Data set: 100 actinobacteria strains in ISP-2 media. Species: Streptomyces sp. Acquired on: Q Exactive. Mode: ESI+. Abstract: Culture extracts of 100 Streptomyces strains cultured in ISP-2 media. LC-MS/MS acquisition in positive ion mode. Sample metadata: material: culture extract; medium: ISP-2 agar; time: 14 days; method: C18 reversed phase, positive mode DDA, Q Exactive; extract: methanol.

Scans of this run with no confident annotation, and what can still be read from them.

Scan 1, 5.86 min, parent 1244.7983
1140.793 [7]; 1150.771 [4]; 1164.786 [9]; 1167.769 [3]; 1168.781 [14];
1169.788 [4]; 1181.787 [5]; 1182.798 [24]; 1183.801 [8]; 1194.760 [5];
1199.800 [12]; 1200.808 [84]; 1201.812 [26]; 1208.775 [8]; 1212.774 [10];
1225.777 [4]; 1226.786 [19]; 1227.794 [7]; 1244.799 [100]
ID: Mass differences fit H2O to 1226.786, CH4O to 1212.774, CO2 to 1200.808. No confident formula. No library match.

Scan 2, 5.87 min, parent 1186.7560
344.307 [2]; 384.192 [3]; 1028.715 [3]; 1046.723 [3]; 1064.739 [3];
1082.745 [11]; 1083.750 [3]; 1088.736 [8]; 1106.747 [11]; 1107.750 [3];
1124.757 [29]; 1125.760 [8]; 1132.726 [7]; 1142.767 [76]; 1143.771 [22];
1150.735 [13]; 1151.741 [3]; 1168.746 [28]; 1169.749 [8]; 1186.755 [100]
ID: Mass differences fit H2O to 1168.746, 2 H2O to 1150.735, CO2 to 1142.767. No confident formula. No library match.

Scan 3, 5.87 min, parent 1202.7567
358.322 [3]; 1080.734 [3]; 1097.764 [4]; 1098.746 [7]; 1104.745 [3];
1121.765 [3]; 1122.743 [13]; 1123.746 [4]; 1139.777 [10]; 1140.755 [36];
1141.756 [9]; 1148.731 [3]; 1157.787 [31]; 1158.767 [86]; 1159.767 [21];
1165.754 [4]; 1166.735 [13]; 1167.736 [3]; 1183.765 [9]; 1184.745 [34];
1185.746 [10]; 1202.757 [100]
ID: Best ion formula, uncertain: C61H108N3O20+.

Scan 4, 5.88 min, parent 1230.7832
341.295 [3]; 1126.772 [8] (C60H108N3O16+); 1150.771 [5] (C62H108N3O16+ loss of CH4O4); 1168.783 [18] (C62H110N3O17+ loss of CH2O3); 1169.787 [5];
1185.806 [5]; 1186.794 [93] (C62H112N3O18+ loss of CO2); 1187.797 [22]; 1194.764 [5] (C63H108N3O18+ loss of 2 H2O); 1212.774 [16] (C63H110N3O19+ loss of H2O);
1213.777 [4]; 1230.784 [100] (precursor)
ID: [M+H]+ of C63H111N3O20; a weak lead is Malolactomycin A, CN=C(NC)NCCCCCC=C(C)CC(C)C1OC(=O)C(C)C(O)C(C)=CCC(O)C(C)C(O)CC(O)C(C)C(O)CCC(C)C(O)CC2(O)OC(CC(OC(=O)CC(=O)O)CC(O)CC(O)CC(O)C(C)C(O)C=CC=CC1C)CC(O)C2O or something close to it. Estimated probability 0.51.
Ranked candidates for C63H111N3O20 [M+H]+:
- Malolactomycin A, CN=C(NC)NCCCCCC=C(C)CC(C)C1OC(=O)C(C)C(O)C(C)=CCC(O)C(C)C(O)CC(O)C(C)C(O)CCC(C)C(O)CC2(O)OC(CC(OC(=O)CC(=O)O)CC(O)CC(O)CC(O)C(C)C(O)C=CC=CC1C)CC(O)C2O (0.28)
- Malolactomycin B, CN=C(NC)NCCCCCC=C(C)CC(C)C1OC(=O)C(C)C(O)C(C)=CCC(O)C(C)C(O)CC(O)C(C)C(O)CCC(C)C(O)CC2(O)OC(CC(O)CC(OC(=O)CC(=O)O)CC(O)CC(O)C(C)C(O)C=CC=CC1C)CC(O)C2O (0.11)
- CN=C(NC)NCCCCC=C(C)CC(C)C1OC(=O)C(C)C(O)C(C)=CCC(O)C(C)C(O)CC(O)C(C)C(O)CCCC(C)C(O)CC2(O)OC(CC(OC(=O)CC(=O)O)CC(O)CC(O)CC(O)C(C)C(O)C=CC=CC1C)CC(O)C2O (0.06)
- Antibiotic RK 634, CN=C(NC)NCCCCCC=C(C)CC(C)C1OC(=O)C(C)C(O)C(C)=CCC(O)C(C)C(O)CC(O)C(C)C(O)CCC(C)C(O)CC2OC(CC(OC(=O)CC(=O)O)CC(O)CC(O)C(O)C(C)C(O)C(O)C=CC=CC1C)CC(O)C2O (0.03)
- other (0.52)

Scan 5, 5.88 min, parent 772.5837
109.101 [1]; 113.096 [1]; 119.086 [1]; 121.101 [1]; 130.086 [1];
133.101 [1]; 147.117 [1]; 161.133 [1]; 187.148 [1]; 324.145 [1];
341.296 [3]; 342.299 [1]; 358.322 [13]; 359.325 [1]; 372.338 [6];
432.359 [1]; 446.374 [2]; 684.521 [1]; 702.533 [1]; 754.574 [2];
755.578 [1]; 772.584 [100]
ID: Mass differences fit H2O to 754.574. Small ions: 161.133 C12H17+, 147.117 C11H15+, 130.086 C6H12NO2+, 121.101 C9H13+, 119.086 C9H11+, 113.096 C7H13O+, 109.101 C8H13+. No confident formula. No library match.

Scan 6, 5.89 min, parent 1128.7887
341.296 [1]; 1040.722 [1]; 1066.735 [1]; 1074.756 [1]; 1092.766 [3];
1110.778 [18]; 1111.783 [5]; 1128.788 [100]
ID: Mass differences fit H2O to 1110.778, 2 H2O to 1092.766. No confident formula. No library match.

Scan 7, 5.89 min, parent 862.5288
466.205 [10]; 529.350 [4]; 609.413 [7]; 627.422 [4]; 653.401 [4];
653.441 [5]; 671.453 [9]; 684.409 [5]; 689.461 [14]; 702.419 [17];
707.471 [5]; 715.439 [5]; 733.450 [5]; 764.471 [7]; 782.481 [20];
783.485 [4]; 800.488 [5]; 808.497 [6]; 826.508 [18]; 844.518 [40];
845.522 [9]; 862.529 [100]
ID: Mass differences fit H2O to 844.518, 2 H2O to 826.508, 3 H2O to 808.497. No confident formula. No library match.

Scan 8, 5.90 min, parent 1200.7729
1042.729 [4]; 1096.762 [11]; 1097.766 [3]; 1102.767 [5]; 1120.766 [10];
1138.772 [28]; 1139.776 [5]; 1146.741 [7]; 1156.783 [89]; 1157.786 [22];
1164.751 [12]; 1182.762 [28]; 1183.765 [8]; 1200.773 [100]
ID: Mass differences fit H2O to 1182.762, 2 H2O to 1164.751, CO2 to 1156.783. No confident formula. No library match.

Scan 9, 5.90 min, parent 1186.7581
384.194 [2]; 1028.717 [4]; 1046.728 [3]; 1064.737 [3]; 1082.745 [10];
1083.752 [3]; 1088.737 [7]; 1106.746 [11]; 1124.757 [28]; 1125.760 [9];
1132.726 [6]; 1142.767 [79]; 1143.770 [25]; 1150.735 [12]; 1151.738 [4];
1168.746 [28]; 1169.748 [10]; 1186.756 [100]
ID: Mass differences fit H2O to 1168.746, 2 H2O to 1150.735, CO2 to 1142.767. No confident formula. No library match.

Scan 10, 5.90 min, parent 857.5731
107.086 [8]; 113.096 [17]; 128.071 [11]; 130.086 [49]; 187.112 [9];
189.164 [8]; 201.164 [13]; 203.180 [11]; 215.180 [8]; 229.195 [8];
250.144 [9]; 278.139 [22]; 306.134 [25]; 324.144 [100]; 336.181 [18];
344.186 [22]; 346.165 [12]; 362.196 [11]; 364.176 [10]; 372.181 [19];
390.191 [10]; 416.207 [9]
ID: Small ions: 130.086 C6H12NO2+, 128.071 C6H10NO2+, 113.096 C7H13O+, 107.086 C8H11+. No confident formula. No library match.

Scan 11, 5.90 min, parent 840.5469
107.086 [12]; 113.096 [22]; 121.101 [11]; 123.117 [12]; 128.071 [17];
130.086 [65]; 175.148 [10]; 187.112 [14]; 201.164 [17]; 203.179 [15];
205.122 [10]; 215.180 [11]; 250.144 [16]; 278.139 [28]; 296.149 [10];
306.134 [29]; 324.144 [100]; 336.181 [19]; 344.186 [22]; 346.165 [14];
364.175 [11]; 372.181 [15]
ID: Small ions: 130.086 C6H12NO2+, 128.071 C6H10NO2+, 123.117 C9H15+, 121.101 C9H13+, 113.096 C7H13O+, 107.086 C8H11+. No confident formula. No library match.

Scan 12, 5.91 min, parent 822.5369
107.086 [18] (C8H11+); 109.101 [12] (C8H13+); 113.096 [22] (C7H13O+); 121.101 [13] (C9H13+); 123.117 [14] (C9H15+);
128.071 [17] (C6H10NO2+); 130.086 [65] (C6H12NO2+); 133.101 [11] (C10H13+); 135.117 [13] (C10H15+); 147.117 [12] (C11H15+);
173.133 [12] (C13H17+); 187.112 [15] (C13H15O+); 201.164 [17] (C15H21+); 250.144 [18] (C14H20NO3+); 278.139 [37] (C15H20NO4+);
296.149 [12] (C15H22NO5+); 306.134 [33] (C16H20NO5+); 324.144 [100] (C16H22NO6+); 336.181 [21] (C18H26NO5+); 344.186 [25] (C20H26NO4+);
346.165 [15] (C19H24NO5+); 372.181 [16] (C21H26NO5+)
ID: Best ion formula, uncertain: C45H76NO12+. Estimated probability 0.54.
Ranked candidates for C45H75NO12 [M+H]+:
- Meridamycin, CCC1=CCC(C(C)=CC(C)C(C)O)OC(=O)C2CCCCN2C(=O)C(=O)C2(O)OC(CCC2C)CC(O)C(C)C(O)CC(O)CC(O)C(C)=CC(C)CC(C)C1O (0.16)
- other (0.84)

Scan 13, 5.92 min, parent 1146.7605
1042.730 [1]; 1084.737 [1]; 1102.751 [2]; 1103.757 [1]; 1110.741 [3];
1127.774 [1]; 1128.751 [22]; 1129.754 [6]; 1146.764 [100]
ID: Mass differences fit H2O to 1128.751, 2 H2O to 1110.741. No confident formula. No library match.

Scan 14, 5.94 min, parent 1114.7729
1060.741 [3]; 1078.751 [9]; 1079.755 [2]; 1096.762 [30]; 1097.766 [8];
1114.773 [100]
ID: Mass differences fit H2O to 1096.762, 2 H2O to 1078.751. No confident formula. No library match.

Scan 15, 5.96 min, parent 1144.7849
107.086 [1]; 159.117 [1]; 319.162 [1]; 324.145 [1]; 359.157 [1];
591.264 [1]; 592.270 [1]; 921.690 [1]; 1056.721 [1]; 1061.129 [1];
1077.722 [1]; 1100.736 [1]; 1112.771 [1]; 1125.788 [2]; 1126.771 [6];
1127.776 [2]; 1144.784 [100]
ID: Small ions: 159.117 C12H15+, 107.086 C8H11+. No confident formula. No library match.

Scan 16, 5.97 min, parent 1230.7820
341.295 [3]; 1126.772 [8] (C60H108N3O16+); 1150.773 [4] (C62H108N3O16+ loss of CH4O4); 1154.766 [3]; 1167.773 [3];
1168.783 [20] (C62H110N3O17+ loss of CH2O3); 1169.784 [4]; 1185.784 [10] (C62H111N3O18+•); 1186.793 [91] (C62H112N3O18+ loss of CO2); 1187.796 [23];
1194.761 [5] (C63H108N3O18+ loss of 2 H2O); 1211.761 [3]; 1212.772 [18] (C63H110N3O19+ loss of H2O); 1213.775 [4]; 1230.783 [100] (precursor)
ID: [M+H]+ of C63H111N3O20; a weak lead is Malolactomycin A, CN=C(NC)NCCCCCC=C(C)CC(C)C1OC(=O)C(C)C(O)C(C)=CCC(O)C(C)C(O)CC(O)C(C)C(O)CCC(C)C(O)CC2(O)OC(CC(OC(=O)CC(=O)O)CC(O)CC(O)CC(O)C(C)C(O)C=CC=CC1C)CC(O)C2O or something close to it. Estimated probability 0.51.
Ranked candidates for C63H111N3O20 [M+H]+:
- Malolactomycin A, CN=C(NC)NCCCCCC=C(C)CC(C)C1OC(=O)C(C)C(O)C(C)=CCC(O)C(C)C(O)CC(O)C(C)C(O)CCC(C)C(O)CC2(O)OC(CC(OC(=O)CC(=O)O)CC(O)CC(O)CC(O)C(C)C(O)C=CC=CC1C)CC(O)C2O (0.28)
- Malolactomycin B, CN=C(NC)NCCCCCC=C(C)CC(C)C1OC(=O)C(C)C(O)C(C)=CCC(O)C(C)C(O)CC(O)C(C)C(O)CCC(C)C(O)CC2(O)OC(CC(O)CC(OC(=O)CC(=O)O)CC(O)CC(O)C(C)C(O)C=CC=CC1C)CC(O)C2O (0.11)
- CN=C(NC)NCCCCC=C(C)CC(C)C1OC(=O)C(C)C(O)C(C)=CCC(O)C(C)C(O)CC(O)C(C)C(O)CCCC(C)C(O)CC2(O)OC(CC(OC(=O)CC(=O)O)CC(O)CC(O)CC(O)C(C)C(O)C=CC=CC1C)CC(O)C2O (0.06)
- Antibiotic RK 634, CN=C(NC)NCCCCCC=C(C)CC(C)C1OC(=O)C(C)C(O)C(C)=CCC(O)C(C)C(O)CC(O)C(C)C(O)CCC(C)C(O)CC2OC(CC(OC(=O)CC(=O)O)CC(O)CC(O)C(O)C(C)C(O)C(O)C=CC=CC1C)CC(O)C2O (0.03)
- other (0.52)

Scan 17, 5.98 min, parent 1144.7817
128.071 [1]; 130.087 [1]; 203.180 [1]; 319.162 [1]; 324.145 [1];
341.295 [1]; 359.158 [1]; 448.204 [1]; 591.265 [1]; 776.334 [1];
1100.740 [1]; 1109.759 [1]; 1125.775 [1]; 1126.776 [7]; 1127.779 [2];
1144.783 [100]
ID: Small ions: 130.087 C6H12NO2+, 128.071 C6H10NO2+. No confident formula. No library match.

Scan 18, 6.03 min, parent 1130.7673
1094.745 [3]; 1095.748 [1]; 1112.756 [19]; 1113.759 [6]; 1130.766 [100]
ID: Mass differences fit H2O to 1112.756, 2 H2O to 1094.745. No confident formula. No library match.

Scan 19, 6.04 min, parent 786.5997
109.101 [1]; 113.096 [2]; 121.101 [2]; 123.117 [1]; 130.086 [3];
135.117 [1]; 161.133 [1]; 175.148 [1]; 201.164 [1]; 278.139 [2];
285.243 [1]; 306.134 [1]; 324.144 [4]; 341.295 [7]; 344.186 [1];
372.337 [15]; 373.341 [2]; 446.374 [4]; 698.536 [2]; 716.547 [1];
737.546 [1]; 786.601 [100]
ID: Small ions: 161.133 C12H17+, 135.117 C10H15+, 130.086 C6H12NO2+, 123.117 C9H15+, 121.101 C9H13+, 113.096 C7H13O+, 109.101 C8H13+. No confident formula. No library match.

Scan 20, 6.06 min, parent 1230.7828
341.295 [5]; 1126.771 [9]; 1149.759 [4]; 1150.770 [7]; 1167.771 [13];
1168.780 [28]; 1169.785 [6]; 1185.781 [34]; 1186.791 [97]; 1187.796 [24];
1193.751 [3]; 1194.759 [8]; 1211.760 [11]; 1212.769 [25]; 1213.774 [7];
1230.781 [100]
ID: [M+H]+ of C63H111N3O20; a weak lead is Malolactomycin A, CN=C(NC)NCCCCCC=C(C)CC(C)C1OC(=O)C(C)C(O)C(C)=CCC(O)C(C)C(O)CC(O)C(C)C(O)CCC(C)C(O)CC2(O)OC(CC(OC(=O)CC(=O)O)CC(O)CC(O)CC(O)C(C)C(O)C=CC=CC1C)CC(O)C2O or something close to it.

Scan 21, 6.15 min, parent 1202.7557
344.306 [3] (C22H38N3+); 776.578 [3]; 1080.731 [3]; 1098.742 [7] (C58H104N3O16+); 1104.736 [5];
1121.766 [4]; 1122.743 [17] (C60H104N3O16+ loss of CH4O4); 1123.745 [5]; 1139.775 [7]; 1140.753 [39] (C60H106N3O17+ loss of CH2O3);
1141.756 [10]; 1148.726 [4]; 1157.786 [21]; 1158.765 [80] (C60H108N3O18+ loss of CO2); 1159.767 [21];
1165.754 [3]; 1166.732 [16] (C61H104N3O18+ loss of 2 H2O); 1167.735 [4]; 1183.766 [7]; 1184.743 [38] (C61H106N3O19+ loss of H2O);
1185.745 [11]; 1202.755 [100] (precursor)
ID: Best ion formula, uncertain: C61H108N3O20+. Estimated probability 0.54.

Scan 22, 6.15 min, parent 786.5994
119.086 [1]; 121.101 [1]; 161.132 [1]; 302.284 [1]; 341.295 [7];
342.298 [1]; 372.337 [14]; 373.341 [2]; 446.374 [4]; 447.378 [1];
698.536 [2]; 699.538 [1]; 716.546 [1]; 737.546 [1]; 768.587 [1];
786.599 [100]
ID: Small ions: 161.132 C12H17+, 121.101 C9H13+. No confident formula. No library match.
